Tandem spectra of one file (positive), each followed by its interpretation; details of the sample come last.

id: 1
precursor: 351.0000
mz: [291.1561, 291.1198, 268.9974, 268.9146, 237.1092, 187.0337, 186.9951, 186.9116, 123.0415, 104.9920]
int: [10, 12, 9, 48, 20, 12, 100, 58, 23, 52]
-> Reads as salt cluster ion (C8H12O8Na5+). This scan alone may not settle the call. Confidence 0.95. Eluted at 2.7 min.

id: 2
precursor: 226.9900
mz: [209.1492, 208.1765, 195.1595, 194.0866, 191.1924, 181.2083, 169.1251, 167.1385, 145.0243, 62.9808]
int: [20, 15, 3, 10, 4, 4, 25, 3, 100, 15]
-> Reads as inorganic or metal-containing ion. This scan alone may not settle the call. Confidence 0.78. Eluted at 2.7 min.

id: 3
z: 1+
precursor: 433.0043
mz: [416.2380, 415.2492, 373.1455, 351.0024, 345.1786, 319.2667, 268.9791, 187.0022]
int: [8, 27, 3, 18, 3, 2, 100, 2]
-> Reads as salt cluster ion (C10H15O10Na6+). This scan alone may not settle the call. Confidence 0.85. Eluted at 2.8 min.

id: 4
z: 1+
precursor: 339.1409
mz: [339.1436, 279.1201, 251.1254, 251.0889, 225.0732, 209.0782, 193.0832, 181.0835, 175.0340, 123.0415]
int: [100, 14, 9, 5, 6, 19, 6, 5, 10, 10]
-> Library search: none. Candidate ion formulas, none certain: C15H24NaO7+ (85% of fragment height). Precursor loses C2H4O2 to 279.1201, C6H10O4 to 193.0832. Eluted at 2.8 min.

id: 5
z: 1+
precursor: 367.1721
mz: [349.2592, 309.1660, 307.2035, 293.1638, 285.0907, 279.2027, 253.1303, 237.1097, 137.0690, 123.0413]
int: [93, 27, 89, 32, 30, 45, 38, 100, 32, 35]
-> Ion formula probably C17H28NaO7+. This scan alone may not settle the call. Much of the strong signal is not assigned to this ion. Eluted at 2.8 min.

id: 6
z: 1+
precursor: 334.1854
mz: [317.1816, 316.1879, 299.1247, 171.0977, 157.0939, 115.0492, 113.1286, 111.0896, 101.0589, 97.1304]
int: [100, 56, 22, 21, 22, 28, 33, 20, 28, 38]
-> Composition C15H28NO7+; not identified further. This scan alone may not settle the call. Eluted at 2.9 min.

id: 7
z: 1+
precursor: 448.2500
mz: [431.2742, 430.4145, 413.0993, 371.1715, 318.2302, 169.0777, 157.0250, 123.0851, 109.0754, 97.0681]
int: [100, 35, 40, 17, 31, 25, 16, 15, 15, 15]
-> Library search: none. No confident formula. Small ions: 109.0754 C6H9N2+. Eluted at 2.9 min.

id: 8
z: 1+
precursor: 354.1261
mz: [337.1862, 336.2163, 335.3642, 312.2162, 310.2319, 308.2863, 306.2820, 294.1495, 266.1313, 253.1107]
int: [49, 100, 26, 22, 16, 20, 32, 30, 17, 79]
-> Ion formula probably C16H21FN3O3S+. This scan alone may not settle the call. Eluted at 2.9 min.

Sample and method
Instrument: LTQ Velos ETD
Sample: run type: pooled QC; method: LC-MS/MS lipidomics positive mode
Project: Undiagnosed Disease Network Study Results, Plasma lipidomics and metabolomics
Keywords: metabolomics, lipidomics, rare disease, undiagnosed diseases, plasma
